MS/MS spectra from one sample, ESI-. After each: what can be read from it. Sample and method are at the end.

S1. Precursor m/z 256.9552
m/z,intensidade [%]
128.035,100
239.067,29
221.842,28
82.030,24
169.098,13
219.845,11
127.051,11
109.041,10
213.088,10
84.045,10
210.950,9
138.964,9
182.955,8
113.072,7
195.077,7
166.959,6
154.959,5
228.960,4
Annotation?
Reads as inorganic or metal-containing ion. This scan alone may not settle the call. Estimated probability 0.78. The spectrum may be mixed. Retention time: 173 s. CE 35.

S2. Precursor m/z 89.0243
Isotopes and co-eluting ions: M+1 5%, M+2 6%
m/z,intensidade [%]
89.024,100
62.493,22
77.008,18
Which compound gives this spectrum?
Ion formula C3H5O3-; adduct and structure open. May be an in-source fragment. Retention time: 174 s. CE 35.

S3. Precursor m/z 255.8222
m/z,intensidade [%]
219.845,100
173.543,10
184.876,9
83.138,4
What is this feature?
Reads as inorganic or metal-containing ion. This scan alone may not settle the call. Estimated probability 0.78. Retention time: 177 s. CE 35.

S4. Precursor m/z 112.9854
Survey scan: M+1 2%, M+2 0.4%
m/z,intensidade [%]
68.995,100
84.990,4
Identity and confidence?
Likely Trifluoroacetic acid, O=C(O)C(F)(F)F (C2HF3O2, [M-H]-). Estimated probability 0.81. Retention time: 177 s. CE 35.
Peak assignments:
m/z 84.990 CF3O- (CO lost)
m/z 68.995 CF3- (CO2 lost)
Chance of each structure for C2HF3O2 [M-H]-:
Trifluoroacetic acid, O=C(O)C(F)(F)F 0.81
none of these 0.19

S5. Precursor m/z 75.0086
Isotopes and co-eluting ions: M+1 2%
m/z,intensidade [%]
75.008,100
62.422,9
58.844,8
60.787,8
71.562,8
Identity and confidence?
Tentative composition C2H3O3-. This scan alone may not settle the call. Retention time: 173 s. CE 35.

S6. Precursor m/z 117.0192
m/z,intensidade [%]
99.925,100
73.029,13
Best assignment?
Tentative composition C4H5O4-. This scan alone may not settle the call. Much of the strong signal is not assigned to this ion. The spectrum may be mixed. Retention time: 176 s. CE 35.

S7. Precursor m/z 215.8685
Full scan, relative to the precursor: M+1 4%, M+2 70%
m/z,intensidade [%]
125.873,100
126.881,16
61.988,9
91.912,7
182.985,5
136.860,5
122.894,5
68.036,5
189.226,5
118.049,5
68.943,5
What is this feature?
Reads as inorganic or metal-containing ion. Estimated probability 0.80. Retention time: 174 s. CE 35.

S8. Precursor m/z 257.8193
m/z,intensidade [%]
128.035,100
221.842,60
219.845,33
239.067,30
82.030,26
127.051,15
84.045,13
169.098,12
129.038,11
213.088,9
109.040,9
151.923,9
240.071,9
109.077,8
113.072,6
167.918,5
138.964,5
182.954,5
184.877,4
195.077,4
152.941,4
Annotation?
Reads as inorganic or metal-containing ion. This scan alone may not settle the call. Estimated probability 0.78. The spectrum may be mixed. Retention time: 178 s. CE 35.

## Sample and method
Source: Vibrio cholerae
Instrument: Thermo Fusion Orbitrap
Material: bacterial cells
Strain: N16961 background
Method: rp neg
Sample: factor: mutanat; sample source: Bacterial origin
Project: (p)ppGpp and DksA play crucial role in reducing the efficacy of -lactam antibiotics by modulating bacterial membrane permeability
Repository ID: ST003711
